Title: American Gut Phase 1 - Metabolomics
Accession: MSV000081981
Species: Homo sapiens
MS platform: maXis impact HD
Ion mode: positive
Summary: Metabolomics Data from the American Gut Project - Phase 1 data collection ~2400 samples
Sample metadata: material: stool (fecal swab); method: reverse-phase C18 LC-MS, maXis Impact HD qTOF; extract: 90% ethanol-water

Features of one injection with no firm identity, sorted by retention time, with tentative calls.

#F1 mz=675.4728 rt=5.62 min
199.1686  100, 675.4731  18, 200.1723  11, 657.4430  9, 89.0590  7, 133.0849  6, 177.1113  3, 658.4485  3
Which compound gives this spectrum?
[M+NH4]+ of C32H64O13; best candidate, uncertain: CCCCCCCCCC(=O)OCCOCCOCCOCCOCCOCCOCCOCCOCCOCCOCCO. Class: Fatty Acyls. What was isolated is the M+1 isotope of that ion. Estimated probability 0.70.

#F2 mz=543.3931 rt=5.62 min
199.1680  100 C12H23O2+, 525.3613  17 C36H47NO2+•, 200.1718  10, 543.3929  9 C36H51N2O2+ (precursor), 526.3687  5 C36H48NO2+ loss of NH3, 89.0594  4, 133.0850  4
Identity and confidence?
Tentatively 2-Nonylquinolin-4(1h)-One, CCCCCCCCCc1cc(=O)c2ccccc2[nH]1 or a related isomer (C18H25NO, [2M+H]+). This ion alone may not settle the call. Estimated probability 0.55.

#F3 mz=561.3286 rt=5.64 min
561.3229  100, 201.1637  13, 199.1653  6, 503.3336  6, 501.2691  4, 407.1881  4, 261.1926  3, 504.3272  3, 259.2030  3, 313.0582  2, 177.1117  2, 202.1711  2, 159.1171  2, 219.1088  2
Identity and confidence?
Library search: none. No formula scored well. Small ions: 159.1171 C12H15+.

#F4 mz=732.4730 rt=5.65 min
732.4741  100 C34H70NO15+ (precursor), 199.1690  75 C12H23O2+, 133.0845  16, 200.1714  11, 89.0576  10, 145.1019  9, 489.2781  9, 371.1598  8, 649.4438  8, 185.1278  8, 87.0443  8 C4H7O2+, 326.2719  7, 147.0632  7, 265.1619  7
What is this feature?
[M+NH4]+ of C34H66O15; best candidate, uncertain: CCCCCCCCCC(=O)OCCOCCOCCOCCOCCOCCOCCOCCOCCOCCOCCOCC(=O)O. A better scan would help confirm this. Estimated probability 0.51.
Possible structures for C34H66O15 [M+NH4]+ (probability): CCCCCCCCCC(=O)OCCOCCOCCOCCOCCOCCOCCOCCOCCOCCOCCOCC(=O)O 51% | CCCCCCCCCC(=O)OCCOC(=O)COCCOCCOCCOCCOCCOCCOCCOCCOCCOCCO (in silico) 5% | other 44%

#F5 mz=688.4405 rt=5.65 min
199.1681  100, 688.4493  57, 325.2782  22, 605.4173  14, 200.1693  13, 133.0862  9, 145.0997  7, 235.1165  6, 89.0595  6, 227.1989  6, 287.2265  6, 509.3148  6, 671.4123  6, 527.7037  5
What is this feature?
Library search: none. No formula scored well. Small ions: 133.0862 C6H13O3+, 89.0595 C4H9O2+.

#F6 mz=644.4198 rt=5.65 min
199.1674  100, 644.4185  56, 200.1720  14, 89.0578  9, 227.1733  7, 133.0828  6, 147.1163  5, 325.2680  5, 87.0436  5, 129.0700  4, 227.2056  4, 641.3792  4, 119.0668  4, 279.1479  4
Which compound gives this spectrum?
Tentative composition C30H62NO13+. A better scan would help confirm this.

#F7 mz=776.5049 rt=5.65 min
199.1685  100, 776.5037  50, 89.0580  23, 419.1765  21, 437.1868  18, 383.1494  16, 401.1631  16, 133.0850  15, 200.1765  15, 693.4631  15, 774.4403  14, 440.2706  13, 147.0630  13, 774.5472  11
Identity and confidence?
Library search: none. No formula scored well.

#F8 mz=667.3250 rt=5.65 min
667.3320  100 C32H52NaO13+ (precursor), 607.3091  38, 227.1761  31, 587.3011  30 C27H48NaO12+ loss of C5H4O, 665.4048  27, 199.1653  26, 549.2586  25, 133.0839  25, 131.0859  16 C10H11+, 609.2874  16, 548.2930  16 C28H45NaO9+•, 143.0830  15, 610.2975  15, 665.3351  15
Identity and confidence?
Tentative composition C32H52NaO13+. A better scan would help confirm this. Estimated probability 0.71.

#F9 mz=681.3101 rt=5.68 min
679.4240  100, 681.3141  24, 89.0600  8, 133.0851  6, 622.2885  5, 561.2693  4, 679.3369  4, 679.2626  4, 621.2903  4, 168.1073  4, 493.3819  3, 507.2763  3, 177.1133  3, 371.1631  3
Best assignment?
Tentative composition C32H50NaO14+. A better scan would help confirm this. Much of the strong signal is not assigned to this ion.

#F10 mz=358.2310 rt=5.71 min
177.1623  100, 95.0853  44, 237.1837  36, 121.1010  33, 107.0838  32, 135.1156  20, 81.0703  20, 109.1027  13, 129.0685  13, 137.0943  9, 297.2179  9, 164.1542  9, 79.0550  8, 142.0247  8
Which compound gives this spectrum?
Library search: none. No formula scored well. Small ions: 121.1010 C9H13+, 95.0853 C7H11+, 81.0703 C6H9+, 79.0550 C6H7+.

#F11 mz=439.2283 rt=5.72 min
439.2293  100 C21H36NaO8+ (precursor), 437.2500  11, 379.2109  10 C21H31O6+ loss of H5NaO2, 177.1628  9 C13H21+, 319.1857  7 C17H28NaO4+, 380.2128  4, 121.1008  3 C9H13+, 135.1134  3, 377.2204  3, 178.1648  3, 423.3309  3, 259.1686  2, 107.0836  2, 433.1909  2
Which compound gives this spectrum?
Tentative composition C21H36NaO8+. A better scan would help confirm this. Estimated probability 0.88.

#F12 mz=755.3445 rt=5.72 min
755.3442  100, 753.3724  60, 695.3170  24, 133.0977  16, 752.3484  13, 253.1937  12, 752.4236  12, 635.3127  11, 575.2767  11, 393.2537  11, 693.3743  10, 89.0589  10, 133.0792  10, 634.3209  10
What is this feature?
Tentative composition C35H56NaO16+. This ion alone may not settle the call.

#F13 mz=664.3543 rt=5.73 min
227.1792  100 C17H23+, 587.3068  67 C29H47O12+ loss of C2H7NO2, 588.3117  41 C29H48O12+•, 287.2000  27 C19H27O2+, 347.2215  23 C21H31O4+, 157.1005  22 C12H13+, 159.1147  17, 664.3544  16 C31H54NO14+ (precursor), 527.2837  15 C27H43O10+, 133.0992  12, 95.0849  12 C7H11+, 129.0688  12 C10H9+, 145.1000  11 C11H13+, 288.1966  11 C18H26NO2+
Identity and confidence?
Tentative composition C31H54NO14+. This ion alone may not settle the call. Estimated probability 0.79.

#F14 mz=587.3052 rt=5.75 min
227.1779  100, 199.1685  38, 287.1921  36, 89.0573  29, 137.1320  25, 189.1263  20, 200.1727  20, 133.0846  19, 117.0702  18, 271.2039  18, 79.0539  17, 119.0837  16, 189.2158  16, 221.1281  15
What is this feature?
Tentative composition C29H47O12+. A better scan would help confirm this. Much of the strong signal is not assigned to this ion.

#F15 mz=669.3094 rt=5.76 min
669.3120  100 C31H50NaO14+ (precursor), 667.3304  30, 227.1792  23 C17H23+, 609.2852  23 C29H46NaO12+ loss of C2H4O2, 549.2672  11, 133.1013  7 C10H13+, 610.2870  7, 171.1146  6, 489.2375  6, 228.1833  5, 173.1325  4 C13H17+, 117.0690  4 C9H9+, 131.0826  4, 157.1003  4 C12H13+
Best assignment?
Tentative composition C31H50NaO14+. Estimated probability 0.71.

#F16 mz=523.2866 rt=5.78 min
523.2853  100 C26H44NaO9+ (precursor), 203.1795  48 C15H23+, 463.2665  31 C24H40NaO7+ loss of C2H4O2, 147.1153  30, 133.0981  25, 384.2440  19, 444.2702  19, 121.1014  17 C9H13+, 443.2626  16, 521.2753  16, 383.2398  16, 405.2227  16 C21H34NaO6+, 403.2468  12, 91.0543  10 C7H7+
Identity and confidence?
Tentative composition C26H44NaO9+. A better scan would help confirm this. Estimated probability 0.79.

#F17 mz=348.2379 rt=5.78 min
151.1482  100 C11H19+, 95.0844  89 C7H11+, 271.1907  63 C15H27O4+ loss of C2H7NO2, 109.0996  33, 211.1674  27, 212.1779  13, 191.1819  13, 329.1400  8, 121.1023  7, 273.1952  7, 81.0682  6, 271.1586  6, 269.2079  6, 135.1157  6 C10H15+
Identity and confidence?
Tentative composition C17H34NO6+. A better scan would help confirm this. Estimated probability 0.89.

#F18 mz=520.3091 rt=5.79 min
203.1800  100 C15H23+, 443.2620  65 C23H39O8+ loss of C2H7NO2, 263.2011  44 C17H27O2+, 383.2455  33 C24H33NO3+•, 463.2669  28, 133.1010  26 C10H13+, 204.1827  25, 261.2192  24 C18H29O+, 321.2415  24 C20H33O3+, 441.2768  23, 323.2192  23 C19H31O4+, 147.1164  23 C11H15+, 403.2454  21 C24H35O5+, 381.2570  21
Identity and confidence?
The ion is C25H46NO10+. A better scan would help confirm this. Estimated probability 0.93.

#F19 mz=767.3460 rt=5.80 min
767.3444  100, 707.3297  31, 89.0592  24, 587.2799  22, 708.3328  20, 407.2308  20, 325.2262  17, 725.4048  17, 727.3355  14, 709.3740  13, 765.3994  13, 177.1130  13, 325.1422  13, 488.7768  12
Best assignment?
Tentative composition C36H56NaO16+. A better scan would help confirm this.

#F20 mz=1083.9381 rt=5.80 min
1083.9409  100 C65H127O11+ (precursor), 885.8188  84, 886.8309  65 C58H110O5+•, 1066.9286  63, 1065.9233  57 C65H125O10+ loss of H2O, 1047.9072  46, 135.1161  46 C10H15+, 1048.9185  45 C65H124O9+•, 1029.9064  39 C65H121O8+ loss of 3 H2O, 161.1309  38, 189.1605  37, 149.1322  36 C11H17+, 191.1776  35, 1011.8883  34 C65H119O7+ loss of H8O4
Which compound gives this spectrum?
Tentative composition C65H127O11+. Estimated probability 0.76.
Possible structures for C65H126O11 [M+H]+ (probability): Hypsiziprenol-A13, C=CC(C)(O)CCC=C(C)CCCC(C)(O)CCCC(C)(O)CCCC(C)(O)CCCC(C)(O)CCCC(C)(O)CCCC(C)(O)CCCC(C)(O)CCCC(C)(O)CCCC(C)(O)CCCC(C)(O)CCC=C(C)C 34% | other 66%

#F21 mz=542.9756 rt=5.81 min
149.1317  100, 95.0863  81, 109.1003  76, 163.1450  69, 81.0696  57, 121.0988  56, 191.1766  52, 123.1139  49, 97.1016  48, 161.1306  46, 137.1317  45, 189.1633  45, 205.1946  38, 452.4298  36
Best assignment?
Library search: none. No formula scored well. Small ions: 149.1317 C11H17+, 137.1317 C10H17+, 109.1003 C8H13+, 97.1016 C7H13+, 95.0863 C7H11+, 81.0696 C6H9+.

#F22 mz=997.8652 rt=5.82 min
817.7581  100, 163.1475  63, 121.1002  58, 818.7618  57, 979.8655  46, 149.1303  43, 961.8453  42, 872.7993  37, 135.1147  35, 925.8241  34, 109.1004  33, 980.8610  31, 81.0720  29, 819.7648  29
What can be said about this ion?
Tentative composition C60H117O10+.

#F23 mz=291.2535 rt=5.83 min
151.0956  100 C6H15O4+, 89.0566  57, 152.0991  12, 85.1011  10 C6H13+, 107.0652  10, 274.2360  8, 212.0946  8, 186.1977  7, 133.0840  7, 194.1303  7, 176.1488  6, 271.1201  6, 141.1624  6, 211.0725  5
What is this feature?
C16H35O4+; most likely C16H34O4 as [M+H]+. No structure assigned. Class: Organooxygen compounds. A better scan would help confirm this. Estimated probability 0.91.
Possible structures for C16H34O4 [M+H]+ (probability): 2-[2-(2-decoxyethoxy)ethoxy]ethanol, CCCCCCCCCCOCCOCCOCCO 44% | 2-[2-(2-decan-2-yloxyethoxy)ethoxy]ethanol, CCCCCCCCC(C)OCCOCCOCCO 13% | 2-[2-(2-decan-3-yloxyethoxy)ethoxy]ethanol, CCCCCCCC(CC)OCCOCCOCCO 4% | other 39%

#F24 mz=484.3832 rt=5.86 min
467.3568  100 C24H51O8+ loss of NH3, 484.3813  65 C24H54NO8+ (precursor), 89.0590  61 C4H9O2+, 327.2014  47 C14H31O8+, 133.0839  39, 468.3583  29, 177.1107  17, 273.2424  10, 85.0990  9, 328.1987  7, 469.3656  5, 239.1465  4, 221.1387  4, 253.1561  4
Identity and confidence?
Tentative composition C24H54NO8+. A better scan would help confirm this. Estimated probability 0.73.
Possible structures for C24H50O8 [M+NH4]+ (probability): CCCCCCCCCCOCCOCCOCCOCCOCCOCCOCCO 27% | CCCCCCCCCCC(O)COCCOCCOCCOCCOCCOCCO 4% | other 69%

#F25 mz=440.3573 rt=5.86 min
423.3303  100 C22H47O7+ loss of NH3, 283.1752  51 C12H27O7+, 133.0849  38 C6H13O3+, 89.0594  36 C4H9O2+, 440.3580  29 C22H50NO7+ (precursor), 424.3300  17, 177.1101  14, 284.1763  9, 221.1368  6 C10H21O5+, 85.1015  6 C6H13+, 438.2437  6, 141.1613  5, 425.3357  5, 423.2616  4
Best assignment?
Tentatively CCCCCCCCCCOCCOCCOCCOCCOCCOCCO or a related isomer (C22H46O7, [M+NH4]+). Estimated probability 0.61.
Possible structures for C22H46O7 [M+NH4]+ (probability): CCCCCCCCCCOCCOCCOCCOCCOCCOCCO 61% | CC(C)CCCCCCCOCCOCCOCCOCCOCCOCCO 5% | CCCCCC(CCC)COCCOCCOCCOCCOCCOCCO 3% | other 31%

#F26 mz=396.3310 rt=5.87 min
379.3048  100 C20H43O6+ loss of NH3, 239.1465  55, 89.0592  33 C4H9O2+, 133.0854  26 C6H13O3+, 380.3064  18, 396.3264  11, 85.0996  8, 240.1520  7, 134.0881  6, 177.1104  5, 229.2150  4, 296.2946  4 C19H38NO+, 151.0914  4, 273.2405  3
Identity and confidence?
Tentatively 2-[2-[2-[2-(2-decoxyethoxy)ethoxy]ethoxy]ethoxy]ethanol, CCCCCCCCCCOCCOCCOCCOCCOCCO or a related isomer (C20H42O6, [M+NH4]+). A better scan would help confirm this. Estimated probability 0.52.
Possible structures for C20H42O6 [M+NH4]+ (probability): 2-[2-[2-[2-(2-decoxyethoxy)ethoxy]ethoxy]ethoxy]ethanol, CCCCCCCCCCOCCOCCOCCOCCOCCO 52% | CCCCC(C)CCCCOCCOCCOCCOCCOCCO 6% | CCCCCC(CCC)COCCOCCOCCOCCOCCO 4% | other 38%

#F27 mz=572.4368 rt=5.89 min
572.4382  100 C28H62NO10+ (precursor), 555.4082  39 C28H59O10+ loss of NH3, 89.0592  34 C4H9O2+, 133.0846  30, 177.1124  9, 415.2505  9 C18H39O10+, 221.1316  4 C17H17+, 117.0895  4, 145.0980  4, 309.1912  3 C14H29O7+, 379.2481  3, 556.4128  3, 229.2108  3, 271.1916  3 C15H27O4+
What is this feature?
Tentative composition C28H62NO10+. A better scan would help confirm this. Estimated probability 0.82.
Possible structures for C28H58O10 [M+NH4]+ (probability): CCCCCCCCCCOCCOCCOCCOCCOCCOCCOCCOCCOCCO 13% | other 87%

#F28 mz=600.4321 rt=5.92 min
213.1844  100 C13H25O2+, 600.4348  40 C29H62NO11+ (precursor), 583.4091  28, 133.0860  25 C6H13O3+, 214.1846  22, 133.1025  21, 177.1137  21, 598.4536  21, 89.0576  18, 467.2996  12, 421.2518  11, 233.1507  10, 227.1996  10 C14H27O2+, 91.0538  9 C7H7+
What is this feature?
The ion is C29H62NO11+. A better scan would help confirm this. Estimated probability 0.96.

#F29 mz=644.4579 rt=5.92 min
213.1835  100 C13H25O2+, 644.4558  52 C31H66NO12+ (precursor), 641.3139  38, 133.0850  29 C6H13O3+, 298.2481  23, 214.1895  22, 297.2414  22 C18H33O3+, 581.2958  21, 87.0412  19, 561.3882  18, 642.3199  18, 161.1316  11 C12H17+, 185.1283  11, 177.1119  11
Annotation?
C31H66NO12+; most likely C31H62O12 as [M+NH4]+. No structure assigned. A better scan would help confirm this. Estimated probability 0.91.
Possible structures for C31H62O12 [M+NH4]+ (probability): CCCCCCCCCCC(=O)OCCOCCOCCOCCOCCOCCOCCOCCOCCOCCO (in silico) 17% | other 83%
